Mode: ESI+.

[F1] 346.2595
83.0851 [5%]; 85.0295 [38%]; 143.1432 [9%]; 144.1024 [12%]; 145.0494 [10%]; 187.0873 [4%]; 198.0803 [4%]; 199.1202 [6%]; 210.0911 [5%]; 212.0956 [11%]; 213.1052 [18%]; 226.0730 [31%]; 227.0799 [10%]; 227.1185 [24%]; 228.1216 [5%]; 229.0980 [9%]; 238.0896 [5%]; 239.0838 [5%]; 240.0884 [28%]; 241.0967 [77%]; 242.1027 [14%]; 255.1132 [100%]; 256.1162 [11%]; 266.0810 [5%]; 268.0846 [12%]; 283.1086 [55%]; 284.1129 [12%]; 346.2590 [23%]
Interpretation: Best ion formula, uncertain: C18H36NO5+. A better scan would help confirm this. Some main peaks are unassigned, so the spectrum may be mixed. RT = 4.5 min

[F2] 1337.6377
109.0292 [39%] (C6H5O2+); 127.0403 [23%] (C6H7O3+); 129.0544 [8%] (C6H9O3+); 141.0191 [14%] (C6H5O4+); 147.0655 [11%] (C6H11O4+); 159.0287 [11%] (C6H7O5+); 163.0612 [9%] (C6H11O5+); 169.0499 [100%] (C8H9O4+); 187.0608 [60%] (C8H11O5+); 217.1984 [8%]; 223.0590 [10%]; 229.0728 [10%]; 231.0539 [8%]; 241.0704 [9%] (C11H13O6+); 247.0815 [97%] (C10H15O7+); 248.0838 [9%]; 283.0809 [7%] (C13H15O7+); 379.1216 [16%]; 421.3459 [44%] (C30H45O+); 422.3478 [14%]; 423.3628 [22%] (C30H47O+); 439.3565 [76%] (C30H47O2+); 440.3613 [26%]; 441.3701 [31%]; 457.3674 [62%] (C30H49O3+); 458.3709 [27%]; 597.3759 [10%]; 615.3894 [17%]
Interpretation: C63H101O30+; most likely C63H100O30 as [M+H]+. No structure assigned. Confidence 0.86. RT = 4.5 min

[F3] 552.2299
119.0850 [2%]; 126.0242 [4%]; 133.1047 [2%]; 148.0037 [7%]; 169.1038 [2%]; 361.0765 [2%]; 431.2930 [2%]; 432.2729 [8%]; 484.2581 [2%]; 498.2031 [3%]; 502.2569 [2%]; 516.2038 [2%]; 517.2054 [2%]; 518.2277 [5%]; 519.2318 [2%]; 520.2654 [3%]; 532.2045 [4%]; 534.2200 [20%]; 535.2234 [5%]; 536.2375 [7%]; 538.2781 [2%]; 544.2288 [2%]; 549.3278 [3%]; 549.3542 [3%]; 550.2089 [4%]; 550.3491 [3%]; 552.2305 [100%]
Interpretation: Mass differences fit H2O to 534.2200. Low-mass fragments fit 119.0850 C9H11+. RT = 4.5 min

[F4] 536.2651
126.0222 [25%] (C2H8NO3S+); 148.0045 [100%] (C2H7NNaO3S+); 208.0649 [7%] (C7H14NO4S+); 213.1642 [8%] (C16H21+); 227.1436 [10%]; 249.1854 [12%] (C16H25O2+); 319.2423 [15%]; 337.2527 [40%]; 338.2571 [16%]; 359.2367 [10%]; 377.2448 [9%]; 395.2568 [38%] (C24H36NaO3+); 396.2592 [9%]; 410.2913 [31%] (C23H40NO5+); 411.2968 [9%]; 413.2666 [48%] (C24H38NaO4+); 414.2707 [11%]; 462.2679 [85%]; 463.2714 [34%]; 464.2706 [11%]; 480.2786 [8%]; 484.2496 [61%]; 485.2520 [16%]; 500.2148 [14%]; 502.2596 [45%]; 503.2637 [11%]; 518.2223 [8%]; 520.2692 [27%]
Interpretation: [M+Na]+ of C26H43NO7S; a weak lead is CC(CCC(=O)NCCS(=O)(=O)O)C1CCC2C3C(O)CC4CC(O)CCC4(C)C3CC(=O)C12C or something close to it. Confidence 0.58. RT = 4.5 min

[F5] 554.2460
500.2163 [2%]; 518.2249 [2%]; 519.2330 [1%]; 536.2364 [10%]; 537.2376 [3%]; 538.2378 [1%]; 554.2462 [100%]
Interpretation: Mass differences fit H2O to 536.2364, 2 H2O to 518.2249, 3 H2O to 500.2163. RT = 4.6 min

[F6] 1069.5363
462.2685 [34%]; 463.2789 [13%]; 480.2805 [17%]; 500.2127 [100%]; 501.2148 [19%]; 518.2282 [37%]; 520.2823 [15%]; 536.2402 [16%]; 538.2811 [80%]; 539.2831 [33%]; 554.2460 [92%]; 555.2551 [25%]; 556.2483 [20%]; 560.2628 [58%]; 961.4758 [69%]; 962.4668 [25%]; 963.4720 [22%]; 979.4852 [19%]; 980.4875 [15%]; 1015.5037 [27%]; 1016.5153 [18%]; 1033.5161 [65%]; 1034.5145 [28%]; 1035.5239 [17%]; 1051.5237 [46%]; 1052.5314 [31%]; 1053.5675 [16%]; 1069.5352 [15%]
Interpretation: Mass differences fit H2O to 1051.5237, 2 H2O to 1033.5161, 3 H2O to 1015.5037. RT = 4.6 min

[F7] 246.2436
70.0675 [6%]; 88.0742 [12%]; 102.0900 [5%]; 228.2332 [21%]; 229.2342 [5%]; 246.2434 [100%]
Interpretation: Ion formula C14H32NO2+; adduct and structure open. A better scan would help confirm this. RT = 4.6 min

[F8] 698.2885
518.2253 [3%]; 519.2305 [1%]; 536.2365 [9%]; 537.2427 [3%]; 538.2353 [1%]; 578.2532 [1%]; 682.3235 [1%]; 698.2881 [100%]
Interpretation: Mass differences fit C6H10O5 to 536.2365, C6H12O6 to 518.2253. RT = 4.7 min

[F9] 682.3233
148.0045 [44%] (C2H7NNaO3S+); 149.0047 [3%]; 203.0552 [4%]; 394.2741 [4%]; 395.2608 [8%]; 462.2675 [7%]; 464.2709 [6%] (C22H42NO7S+); 484.2493 [12%]; 485.2532 [4%]; 502.2602 [36%] (C26H41NNaO5S+); 503.2657 [11%]; 504.2617 [3%]; 520.2697 [100%]; 521.2742 [35%]; 522.2681 [7%]; 557.3095 [49%] (C30H46NaO8+); 558.3120 [18%]; 682.3215 [99%] (C32H53NNaO11S+ (precursor))
Interpretation: C32H53NNaO11S+; most likely C32H53NO11S as [M+Na]+. No structure assigned. Likely class: Steroids and steroid derivatives. Confidence 0.89. RT = 4.7 min.
Candidates for C32H53NO11S [M+Na]+, with the chance of each: 0.14 CC(CCC(=O)NCCS(=O)(=O)O)C1CCC2C3C(=O)CC4CC(OC5OC(CO)C(O)C(O)C5O)CCC4(C)C3CCC12C (in silico); 0.04 CC(CCC(=O)NCCS(=O)(=O)O)C1CCC2C3C(OC4OC(CO)C(O)C(O)C4O)CC4CC(=O)CCC4(C)C3CCC12C (in silico); 0.82 not listed

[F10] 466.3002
81.0697 [7%] (C6H9+); 85.0301 [6%]; 107.0858 [12%] (C8H11+); 121.1018 [13%] (C9H13+); 126.0229 [48%] (C2H8NO3S+); 133.1012 [8%] (C10H13+); 135.1183 [9%]; 147.1169 [8%] (C11H15+); 149.1303 [9%]; 159.1176 [10%] (C12H15+); 163.1489 [11%] (C12H19+); 175.1473 [9%]; 177.1319 [6%] (C9H21OS+); 187.1497 [6%] (C14H19+); 189.1618 [8%]; 201.1637 [13%] (C15H21+); 209.1199 [10%] (C15H15N+•); 210.1214 [8%]; 215.1790 [11%] (C16H23+); 241.2004 [11%] (C15H29S+); 291.1201 [100%]; 292.1268 [6%]; 323.2753 [11%] (C24H35+); 324.2730 [12%] (C20H38NS+); 341.2838 [23%] (C24H37O+); 356.1865 [8%]; 358.2009 [6%]; 466.3003 [29%] (C26H44NO4S+ (precursor))
Interpretation: Ion formula C26H44NO4S+; adduct and structure open. Likely class: Steroids and steroid derivatives. Confidence 0.98. RT = 4.9 min.
Candidates for C26H45NO5S [M+H-H2O]+, with the chance of each: 0.07 Taurolithocholic acid, CC(CCC(=O)NCCS(=O)(=O)O)C1CCC2C3CCC4CC(O)CCC4(C)C3CCC12C; 0.04 CC(CCC(=O)NCCS(=O)(=O)O)C1CCC2C3C(O)CC4CCCCC4(C)C3CCC12C; 0.89 not listed

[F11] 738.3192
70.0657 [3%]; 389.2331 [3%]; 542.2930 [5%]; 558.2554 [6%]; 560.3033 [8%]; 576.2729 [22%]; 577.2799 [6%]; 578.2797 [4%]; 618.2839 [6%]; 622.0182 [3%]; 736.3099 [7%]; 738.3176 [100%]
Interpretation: Mass differences fit C6H12O6 to 558.2554. Low-mass fragments fit 70.0657 C4H8N+. RT = 5.0 min

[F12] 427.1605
85.0273 [3%]; 95.0857 [7%] (C7H11+); 121.1013 [6%] (C9H13+); 135.1205 [3%]; 139.0403 [4%] (C7H7O3+); 144.1034 [3%]; 153.1331 [4%]; 193.1243 [5%]; 209.1187 [100%] (C12H17O3+); 210.1196 [14%]; 225.1882 [8%]; 241.1311 [3%]; 251.1263 [3%]; 367.1401 [12%] (C18H23O8+); 368.1417 [3%]; 424.2142 [7%]; 425.2160 [4%]
Interpretation: Ion formula C20H27O10+; adduct and structure open. A better scan would help confirm this. Confidence 0.96. RT = 5.0 min

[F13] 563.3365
85.0298 [9%]; 109.0281 [2%]; 121.1010 [10%] (C9H13+); 126.0230 [28%] (C2H8NO3S+); 135.1173 [6%] (C10H15+); 144.1032 [12%] (C7H14NO2+); 145.1020 [3%] (C11H13+); 147.1179 [4%] (C11H15+); 151.1174 [2%]; 161.1320 [5%] (C12H17+); 162.1131 [3%] (C7H16NO3+); 249.2178 [3%] (C12H29N2O3+); 259.2094 [3%] (C15H31OS+); 277.2187 [24%]; 278.2199 [5%]; 361.2372 [5%]; 379.2474 [8%] (C22H35O5+); 380.2526 [4%]; 384.2167 [5%]; 402.2278 [7%] (C20H34O8+•); 437.3434 [16%]; 438.2415 [3%]; 438.3224 [64%] (C25H44NO5+); 439.3228 [21%]; 440.3365 [3%] (C25H46NO5+); 504.2666 [3%] (C24H42NO8S+); 561.3141 [3%]; 563.3358 [100%] (C27H51N2O8S+ (precursor))
Interpretation: Best ion formula, uncertain: C27H51N2O8S+. Confidence 0.72. RT = 5.0 min.
Candidates for C27H50N2O8S [M+H]+, with the chance of each: 0.18 C[N+](C)(C)CC(CC(=O)[O-])OC(=O)CCCCCCCC=CCCCCCCCC(=O)NCCS(=O)(=O)O (in silico); 0.82 not listed

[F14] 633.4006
93.0705 [4%]; 95.0861 [10%] (C7H11+); 109.1015 [7%] (C8H13+); 135.1189 [9%]; 149.1337 [7%] (C11H17+); 153.0924 [4%] (C9H13O2+); 163.1495 [8%] (C12H19+); 175.1462 [3%]; 187.1464 [3%]; 189.1656 [25%]; 190.1676 [3%]; 191.1803 [100%] (C14H23+); 192.1840 [8%]; 201.1646 [7%] (C15H21+); 203.1794 [62%] (C15H23+); 204.0858 [6%]; 204.1832 [12%]; 205.1938 [15%]; 217.1951 [8%] (C16H25+); 221.1900 [4%] (C15H25O+); 231.1727 [4%]; 231.2138 [5%]; 235.1732 [4%]; 249.1861 [22%] (C16H25O2+); 393.3536 [6%] (C29H45+); 439.3589 [32%] (C30H47O2+); 440.3626 [8%]; 631.3469 [14%]
Interpretation: [M+H]+ of C36H56O9; probably Calenduloside E, CC1(C)CCC2(C(=O)O)CCC3(C)C(=CCC4C5(C)CCC(OC6OC(C(=O)O)C(O)C(O)C6O)C(C)(C)C5CCC43C)C2C1 or a near isomer. Likely class: Prenol lipids. Confidence 0.78. RT = 5.1 min.
Candidates for C36H56O9 [M+H]+, with the chance of each: 0.78 Calenduloside E, CC1(C)CCC2(C(=O)O)CCC3(C)C(=CCC4C5(C)CCC(OC6OC(C(=O)O)C(O)C(O)C6O)C(C)(C)C5CCC43C)C2C1; 0.04 CC1CCC2(C(=O)O)CCC3(C)C(=CCC4C5(C)CCC(OC(=O)C(O)C(O)C(O)C(O)C=O)C(C)(C)C5CCC43C)C2C1C; 0.18 not listed

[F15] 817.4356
185.0448 [7%] (C8H9O5+); 199.0203 [7%]; 205.1950 [7%] (C15H25+); 217.0358 [8%] (C8H9O7+); 623.3905 [13%] (C36H56NaO7+); 624.3953 [8%]; 641.4023 [26%] (C36H58NaO8+); 642.4074 [11%]; 817.4346 [100%] (C42H66NaO14+ (precursor))
Interpretation: [M+Na]+ of C42H66O14; probably Wedelin, CC1(C)CCC2(C(=O)OC3OC(CO)C(O)C(O)C3O)CCC3(C)C(=CCC4C5(C)CCC(OC6OC(C(=O)O)C(O)C(O)C6O)C(C)(C)C5CCC43C)C2C1 or a near isomer. Likely class: Prenol lipids. Confidence 0.86. RT = 5.1 min.
Candidates for C42H66O14 [M+Na]+, with the chance of each: 0.21 Wedelin, CC1(C)CCC2(C(=O)OC3OC(CO)C(O)C(O)C3O)CCC3(C)C(=CCC4C5(C)CCC(OC6OC(C(=O)O)C(O)C(O)C6O)C(C)(C)C5CCC43C)C2C1; 0.07 CC1CCC2(C(=O)OC3OC(CO)C(O)C(O)C3O)CCC3(C)C(=CCC4C5(C)CCC(OC6OC(C(=O)O)C(O)C(O)C6O)C(C)(C)C5CCC43C)C2C1C; 0.03 CC1(C(=O)OC2OC(CO)C(O)C(O)C2O)CCC2(C)CCC3(C)C(=CCC4C5(C)CCC(OC6OC(C(=O)O)C(O)C(O)C6O)C(C)(C)C5CCC43C)C2C1; 0.69 not listed

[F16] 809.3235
205.0977 [4%] (C11H13N2O2+); 241.1326 [9%] (C12H19NO4+•); 281.1282 [4%] (C17H17N2O2+); 283.1110 [5%]; 299.1397 [39%] (C17H19N2O3+); 300.1432 [6%]; 301.1182 [4%] (C16H17N2O4+); 313.1584 [3%]; 327.1342 [3%] (C18H19N2O4+); 329.1504 [6%] (C18H21N2O4+); 331.1304 [3%] (C17H19N2O5+); 383.1606 [7%] (C21H23N2O5+); 423.1585 [4%]; 441.1682 [5%]; 443.1816 [18%]; 444.1844 [7%]; 445.1613 [4%] (C22H25N2O8+); 461.1927 [45%] (C23H29N2O8+); 462.1974 [12%]; 515.2330 [3%]; 585.2041 [3%] (C24H33N4O13+); 587.2277 [4%]; 603.2172 [9%]; 647.2723 [39%]; 648.2739 [17%]; 649.2832 [4%]; 791.3128 [3%] (C40H47N4O13+); 809.3232 [100%] (C40H49N4O14+ (precursor))
Interpretation: Best ion formula, uncertain: C40H49N4O14+. Confidence 0.58. RT = 5.1 min

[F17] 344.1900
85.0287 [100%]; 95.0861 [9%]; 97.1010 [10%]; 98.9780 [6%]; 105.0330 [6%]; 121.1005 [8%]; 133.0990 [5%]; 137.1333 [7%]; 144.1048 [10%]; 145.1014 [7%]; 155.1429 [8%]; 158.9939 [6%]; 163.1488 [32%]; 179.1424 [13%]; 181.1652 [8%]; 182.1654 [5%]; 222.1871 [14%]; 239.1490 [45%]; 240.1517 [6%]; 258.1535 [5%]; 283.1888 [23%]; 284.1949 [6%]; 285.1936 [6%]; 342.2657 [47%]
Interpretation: Low-mass fragments fit 163.1488 C12H19+, 145.1014 C11H13+, 137.1333 C10H17+, 97.1010 C7H13+, 95.0861 C7H11+, 85.0287 C4H5O2+. RT = 5.2 min

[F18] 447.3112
97.0644 [23%] (C6H9O+); 107.0865 [15%] (C8H11+); 119.0863 [11%] (C9H11+); 131.0870 [11%]; 133.1014 [12%] (C10H13+); 143.0855 [15%] (C11H11+); 145.1013 [28%] (C11H13+); 157.1012 [11%] (C12H13+); 159.1162 [14%]; 171.1165 [17%] (C13H15+); 173.0966 [12%] (C12H13O+); 183.1171 [11%] (C14H15+); 209.1360 [19%]; 211.1466 [11%]; 213.1296 [15%]; 227.1431 [21%] (C16H19O+); 241.1599 [33%] (C17H21O+); 241.1944 [14%] (C18H25+); 253.1586 [13%]; 267.1757 [31%]; 268.1833 [41%] (C19H24O+•); 269.1888 [23%]; 365.2870 [24%]; 366.2872 [10%]; 393.2777 [65%] (C27H37O2+); 394.2831 [23%]; 411.2908 [100%] (C27H39O3+); 412.2935 [29%]
Interpretation: Tentatively 7alpha,12alpha-dihydroxy-3-oxocholest-4-en-27-oic acid, CC(CCCC(C)C1CCC2C3C(O)CC4=CC(=O)CCC4(C)C3CC(O)C12C)C(=O)O (C27H42O5, [M+H]+). Likely class: Steroids and steroid derivatives. Confidence 0.59. RT = 5.2 min.
Candidates for C27H42O5 [M+H]+, with the chance of each: 0.59 7alpha,12alpha-dihydroxy-3-oxocholest-4-en-27-oic acid, CC(CCCC(C)C1CCC2C3C(O)CC4=CC(=O)CCC4(C)C3CC(O)C12C)C(=O)O; 0.05 CC(CCC(=O)C(C)(C)O)C1CCC2C3C(O)CC4=CC(=O)CCC4(C)C3CC(O)C12C; 0.36 not listed

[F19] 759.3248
165.0922 [4%] (C10H13O2+); 297.1264 [13%] (C20H15N3+•); 311.1420 [14%] (C21H17N3+•); 597.2722 [100%] (C34H37N4O6+); 598.2737 [37%]; 599.2783 [11%]; 741.3172 [3%]; 759.3246 [13%] (C40H47N4O11+ (precursor))
Interpretation: C40H47N4O11+; most likely C40H46N4O11 as [M+H]+. No structure assigned. Likely class: Tetrapyrroles and derivatives. Confidence 0.86. RT = 5.3 min

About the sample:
Source: Acinonyx jubatus
Instrument: maXis
Study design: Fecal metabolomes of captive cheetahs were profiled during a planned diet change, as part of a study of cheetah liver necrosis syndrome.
Extract: 50% methanol
Material: feces
Treatment: beef-only diet
Method: C18 UHPLC, maXis Q-TOF, positive mode
Dataset: SEED - Cheetah diet / livers necrosis study - Ion Identity Networking
